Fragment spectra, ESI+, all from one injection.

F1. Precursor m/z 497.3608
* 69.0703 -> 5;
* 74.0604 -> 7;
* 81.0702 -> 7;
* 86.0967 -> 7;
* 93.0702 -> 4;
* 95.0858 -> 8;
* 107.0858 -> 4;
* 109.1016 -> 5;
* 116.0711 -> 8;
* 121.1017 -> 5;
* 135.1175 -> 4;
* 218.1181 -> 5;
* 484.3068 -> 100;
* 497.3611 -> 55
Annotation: Small ions: 116.0711 C5H10NO2+, 109.1016 C8H13+, 95.0858 C7H11+, 86.0967 C5H12N+, 81.0702 C6H9+, 74.0604 C3H8NO+. RT 5.6 min.

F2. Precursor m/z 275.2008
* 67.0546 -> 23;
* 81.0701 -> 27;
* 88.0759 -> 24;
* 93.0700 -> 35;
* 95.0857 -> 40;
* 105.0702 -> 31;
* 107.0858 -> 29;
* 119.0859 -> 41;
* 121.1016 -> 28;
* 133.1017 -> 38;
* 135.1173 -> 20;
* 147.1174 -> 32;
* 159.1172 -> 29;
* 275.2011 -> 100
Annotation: Small ions: 159.1172 C12H15+, 147.1174 C11H15+, 135.1173 C10H15+, 133.1017 C10H13+, 121.1016 C9H13+, 119.0859 C9H11+, 107.0858 C8H11+, 105.0702 C8H9+, 95.0857 C7H11+, 93.0700 C7H9+, 81.0701 C6H9+, 67.0546 C5H7+. RT 4.6 min.

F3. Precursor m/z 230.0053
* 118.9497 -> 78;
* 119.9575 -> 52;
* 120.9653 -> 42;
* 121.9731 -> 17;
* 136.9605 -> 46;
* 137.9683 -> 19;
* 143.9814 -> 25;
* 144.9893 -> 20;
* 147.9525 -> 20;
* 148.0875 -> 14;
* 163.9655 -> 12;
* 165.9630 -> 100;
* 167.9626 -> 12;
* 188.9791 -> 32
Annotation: Likely inorganic or metal-containing ion. Estimated probability 0.80. RT 6.6 min.

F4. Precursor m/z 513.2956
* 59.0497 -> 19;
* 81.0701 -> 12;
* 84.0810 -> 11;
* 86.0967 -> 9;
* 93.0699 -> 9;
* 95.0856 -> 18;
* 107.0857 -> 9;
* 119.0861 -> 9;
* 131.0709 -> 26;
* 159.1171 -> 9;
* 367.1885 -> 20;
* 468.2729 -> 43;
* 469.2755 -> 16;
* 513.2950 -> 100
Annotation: Best ion formula, uncertain: C27H42N2NaO6+. Another ion of the same compound would help confirm this. Estimated probability 0.58. RT 4.0 min.
Annotated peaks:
513.2950 = C27H42N2NaO6+ precursor
468.2729 = C26H39NNaO5+ (CH3NO lost)
159.1171 = C12H15+
131.0709 = C6H11O3+
119.0861 = C9H11+
107.0857 = C8H11+
95.0856 = C7H11+
93.0699 = C7H9+
86.0967 = C5H12N+
84.0810 = C5H10N+
81.0701 = C6H9+
59.0497 = C3H7O+

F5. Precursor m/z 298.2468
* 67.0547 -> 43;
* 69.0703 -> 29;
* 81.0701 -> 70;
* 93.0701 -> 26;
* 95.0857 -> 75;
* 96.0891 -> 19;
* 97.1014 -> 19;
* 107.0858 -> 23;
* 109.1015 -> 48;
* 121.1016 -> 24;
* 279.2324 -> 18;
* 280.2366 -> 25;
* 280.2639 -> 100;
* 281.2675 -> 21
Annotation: Precursor loses H2O to 280.2366. Small ions: 97.1014 C7H13+, 95.0857 C7H11+, 93.0701 C7H9+, 81.0701 C6H9+, 69.0703 C5H9+, 67.0547 C5H7+. RT 4.8 min.

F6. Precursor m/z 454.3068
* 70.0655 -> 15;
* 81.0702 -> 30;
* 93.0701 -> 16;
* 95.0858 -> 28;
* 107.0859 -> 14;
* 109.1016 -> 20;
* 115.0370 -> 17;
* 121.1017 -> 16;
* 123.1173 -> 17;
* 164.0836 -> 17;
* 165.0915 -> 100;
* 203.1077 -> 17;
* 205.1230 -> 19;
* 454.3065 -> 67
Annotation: Ranked ion formulas (unconfirmed): C27H40N3O3+, score 0.60. If right, neutral C27H39N3O3, [M+H]+. Assuming C27H40N3O3+: assigned ions: 205.1230 C13H17O2+, 203.1077 C13H15O2+, 165.0915 C10H13O2+, 123.1173 C9H15+, 121.1017 C9H13+, 109.1016 C8H13+, 107.0859 C8H11+, 95.0858 C7H11+, 93.0701 C7H9+, 81.0702 C6H9+, 70.0655 C4H8N+. RT 5.6 min.

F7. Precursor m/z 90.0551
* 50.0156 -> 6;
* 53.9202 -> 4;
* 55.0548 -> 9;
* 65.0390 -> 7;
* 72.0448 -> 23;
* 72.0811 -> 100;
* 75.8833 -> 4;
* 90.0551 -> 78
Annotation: C3H8NO2+; most likely C3H7NO2 as [M+H]+. No structure assigned. RT 5.2 min.

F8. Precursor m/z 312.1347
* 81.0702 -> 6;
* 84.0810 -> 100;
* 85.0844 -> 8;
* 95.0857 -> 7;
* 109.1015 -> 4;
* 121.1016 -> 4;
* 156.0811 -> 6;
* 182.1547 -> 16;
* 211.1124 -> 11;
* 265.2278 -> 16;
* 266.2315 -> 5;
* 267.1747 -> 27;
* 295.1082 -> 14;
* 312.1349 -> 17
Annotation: Best ion formula, uncertain: C17H18N3O3+. Estimated probability 0.89. RT 3.2 min.
Annotated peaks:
312.1349 = C17H18N3O3+ precursor
295.1082 = C17H15N2O3+ (NH3 lost)
211.1124 = C15H15O+
156.0811 = C11H10N+
121.1016 = C9H13+
95.0857 = C7H11+
84.0810 = C5H10N+
81.0702 = C6H9+

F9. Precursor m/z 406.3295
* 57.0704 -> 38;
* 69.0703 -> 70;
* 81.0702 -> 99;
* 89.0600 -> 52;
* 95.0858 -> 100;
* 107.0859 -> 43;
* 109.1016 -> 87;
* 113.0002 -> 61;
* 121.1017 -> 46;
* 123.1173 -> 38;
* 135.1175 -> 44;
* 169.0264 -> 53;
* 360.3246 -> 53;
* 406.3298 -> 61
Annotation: C23H45NNaO3+; most likely C23H45NO3 as [M+Na]+. No structure assigned. Another ion of the same compound would help confirm this. Estimated probability 0.84. RT 5.8 min.
Annotated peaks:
406.3298 = C23H45NNaO3+ precursor
360.3246 = C22H43NNaO+ (CH2O2 lost)
135.1175 = C10H15+
123.1173 = C9H15+
121.1017 = C9H13+
109.1016 = C8H13+
107.0859 = C8H11+
95.0858 = C7H11+
81.0702 = C6H9+
69.0703 = C5H9+
57.0704 = C4H9+

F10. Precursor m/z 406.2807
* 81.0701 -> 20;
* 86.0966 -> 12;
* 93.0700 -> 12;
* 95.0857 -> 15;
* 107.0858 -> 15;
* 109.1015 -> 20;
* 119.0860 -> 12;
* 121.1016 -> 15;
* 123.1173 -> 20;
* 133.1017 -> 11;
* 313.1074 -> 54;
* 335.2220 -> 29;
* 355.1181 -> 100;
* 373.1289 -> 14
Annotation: C20H40NO7+; most likely C20H36O7 as [M+NH4]+. No structure assigned. Estimated probability 0.76. RT 3.0 min.
Annotated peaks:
335.2220 = C20H31O4+ (H9NO3 lost)
133.1017 = C10H13+
123.1173 = C9H15+
121.1016 = C9H13+
119.0860 = C9H11+
109.1015 = C8H13+
107.0858 = C8H11+
95.0857 = C7H11+
93.0700 = C7H9+
81.0701 = C6H9+

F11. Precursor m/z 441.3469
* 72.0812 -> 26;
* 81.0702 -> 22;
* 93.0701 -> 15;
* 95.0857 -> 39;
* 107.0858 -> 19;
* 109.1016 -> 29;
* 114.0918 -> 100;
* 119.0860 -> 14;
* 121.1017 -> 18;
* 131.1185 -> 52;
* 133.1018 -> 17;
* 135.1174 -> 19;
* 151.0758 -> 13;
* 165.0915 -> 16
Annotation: C28H45N2O2+; most likely C28H44N2O2 as [M+H]+. No structure assigned. Estimated probability 0.75. RT 5.4 min.
Annotated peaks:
165.0915 = C10H13O2+
151.0758 = C9H11O2+
135.1174 = C10H15+
133.1018 = C10H13+
131.1185 = C6H15N2O+
121.1017 = C9H13+
119.0860 = C9H11+
114.0918 = C6H12NO+
109.1016 = C8H13+
107.0858 = C8H11+
95.0857 = C7H11+
93.0701 = C7H9+
81.0702 = C6H9+
72.0812 = C4H10N+

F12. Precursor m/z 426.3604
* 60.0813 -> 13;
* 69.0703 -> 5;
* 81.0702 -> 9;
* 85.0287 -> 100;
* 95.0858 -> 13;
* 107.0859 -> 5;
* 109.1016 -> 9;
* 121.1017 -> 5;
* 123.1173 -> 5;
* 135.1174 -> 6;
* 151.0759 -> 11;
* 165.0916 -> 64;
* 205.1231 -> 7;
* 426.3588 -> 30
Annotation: Best ion formula, uncertain: C25H48NO4+. This scan alone may not settle the call. Estimated probability 0.77. RT 5.4 min.
Annotated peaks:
426.3588 = C25H48NO4+ precursor
205.1231 = C13H17O2+
165.0916 = C10H13O2+
151.0759 = C9H11O2+
135.1174 = C10H15+
123.1173 = C9H15+
121.1017 = C9H13+
109.1016 = C8H13+
107.0859 = C8H11+
95.0858 = C7H11+
85.0287 = C4H5O2+
81.0702 = C6H9+
69.0703 = C5H9+
60.0813 = C3H10N+

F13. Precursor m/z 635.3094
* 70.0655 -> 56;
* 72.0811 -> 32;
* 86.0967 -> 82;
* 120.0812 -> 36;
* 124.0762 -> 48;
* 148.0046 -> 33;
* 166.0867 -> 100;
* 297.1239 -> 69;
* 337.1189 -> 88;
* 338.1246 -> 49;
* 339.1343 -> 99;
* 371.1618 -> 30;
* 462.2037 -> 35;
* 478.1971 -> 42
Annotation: C34H43N4O8+; most likely C34H42N4O8 as [M+H]+. No structure assigned. Estimated probability 0.88. RT 3.5 min.
Annotated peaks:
478.1971 = C26H28N3O6+
462.2037 = C26H28N3O5+
371.1618 = C20H23N2O5+
339.1343 = C19H19N2O4+
338.1246 = C16H20NO7+
337.1189 = C19H17N2O4+
297.1239 = C17H17N2O3+
166.0867 = C9H12NO2+
124.0762 = C7H10NO+
120.0812 = C8H10N+
86.0967 = C5H12N+
72.0811 = C4H10N+
70.0655 = C4H8N+
Ranked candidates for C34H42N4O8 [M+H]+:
CCC1=C(C)C(Cc2[nH]c(C3c4[nH]c(CC5NC(=O)C(C)=C5CCO)c(C)c4C(=O)C3C(=O)OC)c(CCC(=O)O)c2C)NC1=O (in silico), p=12%
not listed, p=88%

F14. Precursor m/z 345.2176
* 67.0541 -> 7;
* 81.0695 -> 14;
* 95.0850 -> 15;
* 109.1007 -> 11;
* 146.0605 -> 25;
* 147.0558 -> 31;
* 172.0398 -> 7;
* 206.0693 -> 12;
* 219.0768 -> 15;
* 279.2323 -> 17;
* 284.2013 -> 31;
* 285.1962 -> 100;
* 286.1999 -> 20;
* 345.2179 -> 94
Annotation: C20H29N2O3+; most likely C20H28N2O3 as [M+H]+. No structure assigned. Estimated probability 0.82. RT 4.4 min.
Annotated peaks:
345.2179 = C20H29N2O3+ precursor
285.1962 = C18H25N2O+ (C2H4O2 lost)
284.2013 = C19H26NO+ (CH3NO2 lost)
219.0768 = C11H11N2O3+
206.0693 = C10H10N2O3+•
172.0398 = C10H6NO2+
147.0558 = C8H7N2O+
146.0605 = C9H8NO+
109.1007 = C8H13+
95.0850 = C7H11+
81.0695 = C6H9+
67.0541 = C5H7+

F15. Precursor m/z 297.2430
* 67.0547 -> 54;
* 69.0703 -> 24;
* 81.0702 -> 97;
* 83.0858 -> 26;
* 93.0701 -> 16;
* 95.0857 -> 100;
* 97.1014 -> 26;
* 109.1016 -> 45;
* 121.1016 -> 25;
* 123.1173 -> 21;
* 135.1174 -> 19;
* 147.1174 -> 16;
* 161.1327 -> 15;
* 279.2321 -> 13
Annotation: A weak lead: FA 18:1;O2, C18H34O4, [M+H-H2O]+. Estimated probability 0.55. RT 5.8 min.
Annotated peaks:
279.2321 = C18H31O2+ (H2O lost)
161.1327 = C12H17+
147.1174 = C11H15+
135.1174 = C10H15+
123.1173 = C9H15+
121.1016 = C9H13+
109.1016 = C8H13+
97.1014 = C7H13+
95.0857 = C7H11+
93.0701 = C7H9+
83.0858 = C6H11+
81.0702 = C6H9+
69.0703 = C5H9+
67.0547 = C5H7+

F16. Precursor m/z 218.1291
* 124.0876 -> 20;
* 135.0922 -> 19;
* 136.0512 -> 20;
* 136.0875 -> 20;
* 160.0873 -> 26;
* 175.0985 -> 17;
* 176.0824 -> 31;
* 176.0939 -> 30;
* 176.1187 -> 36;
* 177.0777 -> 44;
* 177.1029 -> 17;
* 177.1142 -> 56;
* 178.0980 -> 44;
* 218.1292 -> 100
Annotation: Precursor loses C2H2O to 176.1187, C3H6 to 176.0824. Small ions: 160.0873 C9H10N3+, 136.0875 C7H10N3+, 135.0922 C8H11N2+, 124.0876 C6H10N3+. RT 7.7 min.

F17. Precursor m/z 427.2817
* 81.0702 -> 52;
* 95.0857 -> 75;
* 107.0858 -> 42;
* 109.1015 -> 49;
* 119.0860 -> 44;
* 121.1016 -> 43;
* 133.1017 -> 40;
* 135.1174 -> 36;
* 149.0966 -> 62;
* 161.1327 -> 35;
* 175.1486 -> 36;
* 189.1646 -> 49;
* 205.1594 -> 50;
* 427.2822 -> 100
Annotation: [M+Na]+ of C25H40O4; probably methyl (3alpha)-3-hydroxy-12-oxocholan-24-oate, COC(=O)CCC(C)C1CCC2C3CCC4CC(O)CCC4(C)C3CC(=O)C12C or a near isomer. Likely class: Steroids and steroid derivatives. Another ion of the same compound would help confirm this. Estimated probability 0.84. RT 5.3 min.
Annotated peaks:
427.2822 = C25H40NaO4+ precursor
205.1594 = C14H21O+
189.1646 = C14H21+
175.1486 = C13H19+
161.1327 = C12H17+
149.0966 = C10H13O+
135.1174 = C10H15+
133.1017 = C10H13+
121.1016 = C9H13+
119.0860 = C9H11+
109.1015 = C8H13+
107.0858 = C8H11+
95.0857 = C7H11+
81.0702 = C6H9+

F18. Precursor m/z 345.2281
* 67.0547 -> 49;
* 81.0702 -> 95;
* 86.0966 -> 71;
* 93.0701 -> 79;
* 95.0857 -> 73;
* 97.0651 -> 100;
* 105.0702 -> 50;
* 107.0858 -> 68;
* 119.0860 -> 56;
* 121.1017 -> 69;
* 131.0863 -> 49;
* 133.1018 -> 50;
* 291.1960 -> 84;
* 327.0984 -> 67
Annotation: Precursor loses 3 H2O to 291.1960. Small ions: 133.1018 C10H13+, 131.0863 C10H11+, 121.1017 C9H13+, 119.0860 C9H11+, 107.0858 C8H11+, 105.0702 C8H9+, 97.0651 C6H9O+, 95.0857 C7H11+, 93.0701 C7H9+, 86.0966 C5H12N+, 81.0702 C6H9+, 67.0547 C5H7+. Often a marker: 86.0966 (leucine or isoleucine immonium); isomers are possible. RT 2.9 min.

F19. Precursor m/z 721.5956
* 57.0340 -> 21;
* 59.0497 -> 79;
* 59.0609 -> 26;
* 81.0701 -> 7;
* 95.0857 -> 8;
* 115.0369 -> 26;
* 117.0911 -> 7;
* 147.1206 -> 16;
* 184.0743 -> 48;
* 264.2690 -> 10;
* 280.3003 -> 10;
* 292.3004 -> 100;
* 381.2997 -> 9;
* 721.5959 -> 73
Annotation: Small ions: 117.0911 C6H13O2+, 95.0857 C7H11+, 81.0701 C6H9+, 59.0609 C2H7N2+, 59.0497 C3H7O+, 57.0340 C3H5O+. RT 7.6 min.

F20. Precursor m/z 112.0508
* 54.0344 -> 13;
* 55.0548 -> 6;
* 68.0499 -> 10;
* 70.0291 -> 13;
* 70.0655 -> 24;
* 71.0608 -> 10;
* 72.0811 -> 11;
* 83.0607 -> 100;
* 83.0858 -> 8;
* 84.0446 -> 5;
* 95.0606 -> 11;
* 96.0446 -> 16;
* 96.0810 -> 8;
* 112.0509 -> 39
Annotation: C4H6N3O+; most likely C4H5N3O as [M+H]+. No structure assigned. RT 5.9 min.

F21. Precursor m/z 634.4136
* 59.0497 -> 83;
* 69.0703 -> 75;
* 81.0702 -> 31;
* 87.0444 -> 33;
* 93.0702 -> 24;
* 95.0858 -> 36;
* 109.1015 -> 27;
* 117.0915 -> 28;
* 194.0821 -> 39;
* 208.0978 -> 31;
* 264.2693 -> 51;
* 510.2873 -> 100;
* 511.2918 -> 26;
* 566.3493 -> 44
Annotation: Ranked ion formulas (unconfirmed): C39H56NO6+, score 0.11. Small ions: 117.0915 C6H13O2+, 109.1015 C8H13+, 95.0858 C7H11+, 93.0702 C7H9+, 87.0444 C4H7O2+, 81.0702 C6H9+, 69.0703 C5H9+, 59.0497 C3H7O+. RT 5.9 min.

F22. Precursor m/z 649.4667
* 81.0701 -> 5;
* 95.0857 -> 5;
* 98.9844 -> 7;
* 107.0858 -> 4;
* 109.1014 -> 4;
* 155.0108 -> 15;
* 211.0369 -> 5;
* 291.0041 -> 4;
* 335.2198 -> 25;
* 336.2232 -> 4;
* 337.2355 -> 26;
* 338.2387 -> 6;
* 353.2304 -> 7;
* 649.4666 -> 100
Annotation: Small ions: 109.1014 C8H13+, 107.0858 C8H11+, 95.0857 C7H11+, 81.0701 C6H9+. RT 5.3 min.

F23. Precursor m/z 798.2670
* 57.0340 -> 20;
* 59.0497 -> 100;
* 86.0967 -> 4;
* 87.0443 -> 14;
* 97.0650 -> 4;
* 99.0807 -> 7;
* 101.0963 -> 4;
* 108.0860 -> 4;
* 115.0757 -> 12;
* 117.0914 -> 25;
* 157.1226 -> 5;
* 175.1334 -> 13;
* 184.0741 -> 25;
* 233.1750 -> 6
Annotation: Small ions: 117.0914 C6H13O2+, 115.0757 C6H11O2+, 99.0807 C6H11O+, 87.0443 C4H7O2+, 59.0497 C3H7O+, 57.0340 C3H5O+. RT 7.5 min.

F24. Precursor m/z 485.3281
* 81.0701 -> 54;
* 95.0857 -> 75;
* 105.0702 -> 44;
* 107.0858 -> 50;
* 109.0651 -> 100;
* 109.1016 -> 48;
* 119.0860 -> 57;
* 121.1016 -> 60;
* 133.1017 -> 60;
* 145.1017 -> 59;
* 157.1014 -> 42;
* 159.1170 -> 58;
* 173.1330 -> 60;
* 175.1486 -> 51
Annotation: Best ion formula, uncertain: C30H45O5+. Estimated probability 0.74. RT 3.9 min.
Annotated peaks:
175.1486 = C13H19+
173.1330 = C13H17+
159.1170 = C12H15+
157.1014 = C12H13+
145.1017 = C11H13+
133.1017 = C10H13+
121.1016 = C9H13+
119.0860 = C9H11+
109.1016 = C8H13+
109.0651 = C7H9O+
107.0858 = C8H11+
105.0702 = C8H9+
95.0857 = C7H11+
81.0701 = C6H9+

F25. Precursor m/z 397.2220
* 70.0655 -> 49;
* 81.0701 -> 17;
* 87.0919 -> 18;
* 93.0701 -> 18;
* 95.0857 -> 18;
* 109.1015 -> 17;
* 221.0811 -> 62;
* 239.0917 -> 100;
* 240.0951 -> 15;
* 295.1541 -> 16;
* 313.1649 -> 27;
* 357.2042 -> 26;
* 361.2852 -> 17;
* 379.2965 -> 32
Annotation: Small ions: 109.1015 C8H13+, 95.0857 C7H11+, 93.0701 C7H9+, 87.0919 C4H11N2+, 81.0701 C6H9+, 70.0655 C4H8N+. Often a marker: 70.0655 (proline immonium); isomers are possible. RT 4.1 min.

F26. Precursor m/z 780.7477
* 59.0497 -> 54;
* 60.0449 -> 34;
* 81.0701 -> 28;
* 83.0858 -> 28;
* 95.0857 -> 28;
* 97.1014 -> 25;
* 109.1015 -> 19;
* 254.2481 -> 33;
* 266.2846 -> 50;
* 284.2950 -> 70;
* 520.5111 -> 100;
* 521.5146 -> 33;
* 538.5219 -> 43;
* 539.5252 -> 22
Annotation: [M+H]+ of C49H97NO5; a weak lead is CCCCCCCCCCCCCCCC(O)C(CO)NC(=O)CC(CCCCCCCCCCCCC)OC(=O)CCCCCCCCCCCCCC or something close to it. Likely class: Fatty Acyls. Estimated probability 0.52. RT 7.4 min.
Annotated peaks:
538.5219 = C34H68NO3+
520.5111 = C34H66NO2+
284.2950 = C18H38NO+
266.2846 = C18H36N+
254.2481 = C16H32NO+
109.1015 = C8H13+
97.1014 = C7H13+
95.0857 = C7H11+
83.0858 = C6H11+
81.0701 = C6H9+
60.0449 = C2H6NO+
59.0497 = C3H7O+
Ranked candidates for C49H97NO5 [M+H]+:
CCCCCCCCCCCCCCCC(O)C(CO)NC(=O)CC(CCCCCCCCCCCCC)OC(=O)CCCCCCCCCCCCCC, p=41%
not listed, p=59%

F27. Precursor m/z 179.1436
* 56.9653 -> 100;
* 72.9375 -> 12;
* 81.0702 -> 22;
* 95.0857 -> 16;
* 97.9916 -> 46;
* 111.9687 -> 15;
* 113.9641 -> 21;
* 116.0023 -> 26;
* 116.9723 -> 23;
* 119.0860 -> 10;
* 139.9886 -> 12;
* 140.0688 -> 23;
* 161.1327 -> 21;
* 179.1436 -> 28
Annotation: Composition C12H19O+; not identified further. Much of the strong signal is not assigned to this ion. RT 4.6 min.

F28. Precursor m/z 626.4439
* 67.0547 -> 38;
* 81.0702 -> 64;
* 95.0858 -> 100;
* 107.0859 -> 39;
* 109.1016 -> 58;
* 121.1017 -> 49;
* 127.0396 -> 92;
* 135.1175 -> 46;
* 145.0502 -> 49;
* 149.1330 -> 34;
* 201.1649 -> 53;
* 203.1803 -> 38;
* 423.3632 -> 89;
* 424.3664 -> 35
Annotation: Ranked ion formulas (unconfirmed): C38H60NO6+, score 0.49. Precursor loses C8H13NO5 to 423.3632. Small ions: 149.1330 C11H17+, 145.0502 C6H9O4+, 135.1175 C10H15+, 127.0396 C6H7O3+, 121.1017 C9H13+, 109.1016 C8H13+, 107.0859 C8H11+, 95.0858 C7H11+, 81.0702 C6H9+, 67.0547 C5H7+. RT 5.6 min.

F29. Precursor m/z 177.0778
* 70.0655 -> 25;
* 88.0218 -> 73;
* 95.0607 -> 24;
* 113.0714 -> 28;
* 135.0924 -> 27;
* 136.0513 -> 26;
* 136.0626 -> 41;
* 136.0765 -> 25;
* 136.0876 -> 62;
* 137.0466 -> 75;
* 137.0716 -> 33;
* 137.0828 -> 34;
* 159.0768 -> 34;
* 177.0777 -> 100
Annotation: Best ion formula, uncertain: C8H9N4O+. The call may need more than this one scan. Estimated probability 0.73. RT 6.4 min.
Annotated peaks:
177.0777 = C8H9N4O+ precursor
137.0716 = C7H9N2O+ (CN2 lost)
137.0466 = C5H5N4O+ (C3H4 lost)
136.0626 = C7H8N2O+•
136.0513 = C6H6N3O+ (C2H3N lost)
95.0607 = C5H7N2+ (C3H2N2O lost)

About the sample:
Organism or sample type: Mus musculus
MS platform: Q-Exactive
Genotype: Apoe knockout
Material: feces
Title: ApoEKO IHC mousegut
